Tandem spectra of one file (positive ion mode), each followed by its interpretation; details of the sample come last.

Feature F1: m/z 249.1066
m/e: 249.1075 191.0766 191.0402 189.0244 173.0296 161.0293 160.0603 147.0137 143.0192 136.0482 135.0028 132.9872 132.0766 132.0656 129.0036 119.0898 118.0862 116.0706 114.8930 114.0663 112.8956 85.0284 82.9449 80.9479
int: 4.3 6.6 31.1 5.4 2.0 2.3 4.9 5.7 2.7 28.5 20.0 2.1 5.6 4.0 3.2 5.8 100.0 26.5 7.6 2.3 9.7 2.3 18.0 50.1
ann: [precursor] - [C5H6N5NaO2+•] - - - - - - [C4H7N3NaO+] - - [C4H10N3O2+] - - - [C5H12NO2+] [C5H10NO2+] - - - - - -
Assignment: Best ion formula, uncertain: C8H14N6NaO2+. Retention 18 s.

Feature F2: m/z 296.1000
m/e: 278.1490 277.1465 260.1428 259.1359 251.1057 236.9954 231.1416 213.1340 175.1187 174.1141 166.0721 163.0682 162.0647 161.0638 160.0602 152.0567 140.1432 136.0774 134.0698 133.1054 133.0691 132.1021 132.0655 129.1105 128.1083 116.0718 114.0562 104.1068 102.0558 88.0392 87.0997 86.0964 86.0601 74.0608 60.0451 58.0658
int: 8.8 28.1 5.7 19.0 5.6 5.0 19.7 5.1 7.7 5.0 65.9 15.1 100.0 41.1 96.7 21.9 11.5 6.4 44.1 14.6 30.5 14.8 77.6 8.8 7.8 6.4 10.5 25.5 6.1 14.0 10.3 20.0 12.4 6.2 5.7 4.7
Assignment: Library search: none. No confident formula. Fragments with one fitting formula: 132.1021 C6H14NO2+, 132.0655 C5H10NO3+, 104.1068 C5H14NO+, 102.0558 C4H8NO2+, 88.0392 C3H6NO2+, 86.0964 C5H12N+, 86.0601 C4H8NO+, 74.0608 C3H8NO+, 60.0451 C2H6NO+. Possible markers: 104.1068 (choline), 86.0964 (leucine or isoleucine immonium). Retention 26 s.

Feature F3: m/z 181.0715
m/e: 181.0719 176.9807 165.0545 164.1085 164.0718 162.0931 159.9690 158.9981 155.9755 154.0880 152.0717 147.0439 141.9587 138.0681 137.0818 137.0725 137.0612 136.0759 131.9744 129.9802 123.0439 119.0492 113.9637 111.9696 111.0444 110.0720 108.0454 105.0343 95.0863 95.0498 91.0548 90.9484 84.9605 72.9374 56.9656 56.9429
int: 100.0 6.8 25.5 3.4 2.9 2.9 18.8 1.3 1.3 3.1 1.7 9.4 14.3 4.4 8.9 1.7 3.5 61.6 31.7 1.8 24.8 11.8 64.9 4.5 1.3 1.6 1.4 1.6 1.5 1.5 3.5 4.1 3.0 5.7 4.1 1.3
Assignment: Ion formula C7H9N4O2+; adduct and structure open. Some main peaks are unassigned, so the spectrum may be mixed. Retention 35 s.

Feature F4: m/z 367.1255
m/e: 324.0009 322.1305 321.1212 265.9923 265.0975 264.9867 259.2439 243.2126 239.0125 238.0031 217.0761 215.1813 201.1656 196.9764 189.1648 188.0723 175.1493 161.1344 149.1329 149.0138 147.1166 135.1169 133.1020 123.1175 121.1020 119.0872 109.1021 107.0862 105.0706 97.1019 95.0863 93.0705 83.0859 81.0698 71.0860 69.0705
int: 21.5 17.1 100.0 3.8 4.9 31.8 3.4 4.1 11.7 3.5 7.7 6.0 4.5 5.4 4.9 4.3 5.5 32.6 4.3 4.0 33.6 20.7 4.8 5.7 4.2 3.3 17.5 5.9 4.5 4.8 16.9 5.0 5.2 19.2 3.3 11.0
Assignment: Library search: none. Candidate ion formulas, none certain: C18H18F3N2O3+ (68% of fragment height). Mass differences fit CH2O2 to 321.1212. Fragments with one fitting formula: 147.1166 C11H15+, 135.1169 C10H15+, 123.1175 C9H15+, 107.0862 C8H11+, 95.0863 C7H11+, 93.0705 C7H9+, 83.0859 C6H11+, 81.0698 C6H9+, 69.0705 C5H9+. Retention 63 s.

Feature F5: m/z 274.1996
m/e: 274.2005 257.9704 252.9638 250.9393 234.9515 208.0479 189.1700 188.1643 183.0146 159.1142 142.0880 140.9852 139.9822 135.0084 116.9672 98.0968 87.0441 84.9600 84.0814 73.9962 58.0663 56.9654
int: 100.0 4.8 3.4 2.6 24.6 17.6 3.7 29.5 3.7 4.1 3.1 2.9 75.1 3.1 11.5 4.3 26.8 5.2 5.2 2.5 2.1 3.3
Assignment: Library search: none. No confident formula. Fragments with one fitting formula: 98.0968 C6H12N+, 87.0441 C4H7O2+. Retention 74 s.

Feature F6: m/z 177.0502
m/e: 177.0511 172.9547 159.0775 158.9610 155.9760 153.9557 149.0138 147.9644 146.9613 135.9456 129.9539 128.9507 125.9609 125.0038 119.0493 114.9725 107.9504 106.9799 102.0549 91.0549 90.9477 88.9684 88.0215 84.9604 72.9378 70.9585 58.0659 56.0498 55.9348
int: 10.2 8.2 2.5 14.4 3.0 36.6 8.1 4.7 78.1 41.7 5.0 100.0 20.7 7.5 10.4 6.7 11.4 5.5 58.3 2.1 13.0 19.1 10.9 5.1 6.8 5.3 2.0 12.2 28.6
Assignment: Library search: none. No confident formula. Fragments with one fitting formula: 102.0549 C4H8NO2+. Retention 100 s.

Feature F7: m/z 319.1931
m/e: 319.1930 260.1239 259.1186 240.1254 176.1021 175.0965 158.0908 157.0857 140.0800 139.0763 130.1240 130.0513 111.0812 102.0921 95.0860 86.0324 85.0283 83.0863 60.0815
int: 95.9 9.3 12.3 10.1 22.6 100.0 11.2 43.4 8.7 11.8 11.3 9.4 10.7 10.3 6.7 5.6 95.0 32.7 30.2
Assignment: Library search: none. No confident formula. Fragments with one fitting formula: 111.0812 C7H11O+, 102.0921 C5H12NO+, 95.0860 C7H11+, 85.0283 C4H5O2+, 83.0863 C6H11+, 60.0815 C3H10N+. Possible markers: 85.0283 (the acylcarnitine marker). Retention 101 s.

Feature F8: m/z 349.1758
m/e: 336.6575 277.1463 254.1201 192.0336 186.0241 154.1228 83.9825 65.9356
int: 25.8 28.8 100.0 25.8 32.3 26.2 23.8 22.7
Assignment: Best ion formula, uncertain: C18H25N2O5+. This ion alone may not settle the call. Retention 110 s.

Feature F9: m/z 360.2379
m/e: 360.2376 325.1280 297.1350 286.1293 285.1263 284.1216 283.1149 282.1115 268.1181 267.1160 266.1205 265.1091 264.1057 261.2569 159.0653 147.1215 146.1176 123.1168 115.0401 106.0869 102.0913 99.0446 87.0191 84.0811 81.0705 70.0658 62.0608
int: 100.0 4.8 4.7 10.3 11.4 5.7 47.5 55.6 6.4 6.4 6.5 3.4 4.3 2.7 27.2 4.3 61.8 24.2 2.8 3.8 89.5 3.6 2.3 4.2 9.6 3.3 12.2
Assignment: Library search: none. No confident formula. Fragments with one fitting formula: 123.1168 C9H15+, 81.0705 C6H9+, 62.0608 C2H8NO+. Retention 112 s.

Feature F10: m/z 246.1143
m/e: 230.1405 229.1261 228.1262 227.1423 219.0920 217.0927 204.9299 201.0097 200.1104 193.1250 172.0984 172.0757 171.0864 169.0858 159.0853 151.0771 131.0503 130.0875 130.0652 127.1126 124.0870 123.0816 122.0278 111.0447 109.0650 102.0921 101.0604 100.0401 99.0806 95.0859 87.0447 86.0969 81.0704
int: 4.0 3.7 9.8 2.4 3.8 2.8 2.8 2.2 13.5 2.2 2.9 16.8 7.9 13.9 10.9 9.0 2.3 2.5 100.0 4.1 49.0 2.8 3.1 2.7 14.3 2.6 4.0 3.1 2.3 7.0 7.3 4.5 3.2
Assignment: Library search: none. No confident formula. Fragments with one fitting formula: 130.0652 C9H8N+, 109.0650 C7H9O+, 95.0859 C7H11+, 87.0447 C4H7O2+. Possible markers: 130.0652 (indole methylene). Retention 147 s.

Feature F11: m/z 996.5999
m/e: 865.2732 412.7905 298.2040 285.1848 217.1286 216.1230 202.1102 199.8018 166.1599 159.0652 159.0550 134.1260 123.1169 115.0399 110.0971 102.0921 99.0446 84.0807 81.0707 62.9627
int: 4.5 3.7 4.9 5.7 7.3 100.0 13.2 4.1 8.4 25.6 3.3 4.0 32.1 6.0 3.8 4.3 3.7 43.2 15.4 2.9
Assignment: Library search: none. No confident formula. Fragments with one fitting formula: 166.1599 C11H20N+, 123.1169 C9H15+, 115.0399 C5H7O3+, 84.0807 C5H10N+, 81.0707 C6H9+. Possible markers: 84.0807 (lysine or pipecolate immonium). Retention 150 s.

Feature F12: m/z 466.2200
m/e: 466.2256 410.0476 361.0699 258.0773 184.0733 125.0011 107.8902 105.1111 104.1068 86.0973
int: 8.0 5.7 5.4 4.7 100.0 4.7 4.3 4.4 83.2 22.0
ann: - - - - [C5H15NO4P+] - - - [C5H14NO+] [C5H12N+]
Assignment: Best ion formula, uncertain: C20H37NO9P+. Retention 153 s.

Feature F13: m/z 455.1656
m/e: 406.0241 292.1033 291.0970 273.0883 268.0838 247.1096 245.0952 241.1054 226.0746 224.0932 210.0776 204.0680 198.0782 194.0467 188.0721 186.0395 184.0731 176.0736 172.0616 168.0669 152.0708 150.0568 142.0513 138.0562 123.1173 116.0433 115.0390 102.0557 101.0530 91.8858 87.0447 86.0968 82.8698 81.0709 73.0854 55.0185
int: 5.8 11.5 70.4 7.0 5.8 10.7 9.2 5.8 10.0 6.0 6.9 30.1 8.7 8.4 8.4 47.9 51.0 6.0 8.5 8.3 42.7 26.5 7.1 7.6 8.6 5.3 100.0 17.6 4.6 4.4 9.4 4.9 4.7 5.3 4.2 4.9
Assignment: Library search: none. No confident formula. Fragments with one fitting formula: 152.0708 C8H10NO2+, 123.1173 C9H15+, 115.0390 C5H7O3+, 102.0557 C4H8NO2+, 87.0447 C4H7O2+. Retention 160 s.

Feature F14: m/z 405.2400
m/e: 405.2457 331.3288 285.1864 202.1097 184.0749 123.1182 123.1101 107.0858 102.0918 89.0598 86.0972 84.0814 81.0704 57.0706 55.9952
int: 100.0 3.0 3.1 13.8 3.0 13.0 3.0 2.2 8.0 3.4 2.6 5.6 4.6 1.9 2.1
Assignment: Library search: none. No confident formula. Fragments with one fitting formula: 107.0858 C8H11+, 102.0918 C5H12NO+, 89.0598 C4H9O2+, 86.0972 C5H12N+, 84.0814 C5H10N+, 81.0704 C6H9+, 57.0706 C4H9+. Possible markers: 89.0598 (polyethylene glycol unit), 84.0814 (lysine or pipecolate immonium). Retention 165 s.

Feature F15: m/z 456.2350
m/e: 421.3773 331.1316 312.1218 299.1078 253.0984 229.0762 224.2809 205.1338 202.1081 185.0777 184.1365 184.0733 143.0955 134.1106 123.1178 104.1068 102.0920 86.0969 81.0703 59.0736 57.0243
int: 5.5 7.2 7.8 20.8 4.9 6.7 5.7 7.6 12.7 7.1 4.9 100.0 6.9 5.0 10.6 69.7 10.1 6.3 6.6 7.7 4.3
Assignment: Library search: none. No confident formula. Fragments with one fitting formula: 104.1068 C5H14NO+, 102.0920 C5H12NO+, 86.0969 C5H12N+, 81.0703 C6H9+. Possible markers: 104.1068 (choline). Retention 166 s.

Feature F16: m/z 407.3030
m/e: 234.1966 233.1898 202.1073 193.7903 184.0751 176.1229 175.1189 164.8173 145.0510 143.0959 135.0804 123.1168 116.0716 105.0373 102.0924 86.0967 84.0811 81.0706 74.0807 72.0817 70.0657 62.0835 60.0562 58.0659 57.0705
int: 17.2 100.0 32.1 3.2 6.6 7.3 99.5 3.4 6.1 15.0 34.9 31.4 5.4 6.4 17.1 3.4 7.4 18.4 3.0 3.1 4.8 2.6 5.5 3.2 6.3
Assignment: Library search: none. No confident formula. Fragments with one fitting formula: 123.1168 C9H15+, 84.0811 C5H10N+, 81.0706 C6H9+, 57.0705 C4H9+. Retention 176 s.

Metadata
Source: Homo sapiens
MS platform: Q Exactive
Preparation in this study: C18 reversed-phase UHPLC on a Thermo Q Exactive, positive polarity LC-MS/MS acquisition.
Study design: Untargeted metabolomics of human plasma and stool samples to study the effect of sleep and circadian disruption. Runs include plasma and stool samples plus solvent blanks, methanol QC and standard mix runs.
Method: C18 RP-UHPLC, positive mode, Q Exactive
Material: blood plasma
Title: ONR HumanStudy
Accession: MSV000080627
